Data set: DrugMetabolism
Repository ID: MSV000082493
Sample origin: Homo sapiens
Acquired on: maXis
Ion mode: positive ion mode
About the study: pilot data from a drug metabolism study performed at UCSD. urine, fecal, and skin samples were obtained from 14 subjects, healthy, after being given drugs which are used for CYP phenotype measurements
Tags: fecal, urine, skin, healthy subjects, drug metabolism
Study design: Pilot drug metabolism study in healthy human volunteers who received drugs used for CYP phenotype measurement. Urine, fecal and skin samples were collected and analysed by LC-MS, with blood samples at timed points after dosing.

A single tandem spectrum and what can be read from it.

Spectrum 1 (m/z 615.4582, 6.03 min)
281.251 6
335.217 18
337.233 11
338.239 10
339.252 100
341.209 11 C20H30NaO3+
559.524 8
612.407 6
613.443 16
615.464 80 C36H64NaO6+ precursor
Interpretation: Ion formula probably C36H64NaO6+. The call may need more than this one scan. Estimated probability 0.56.
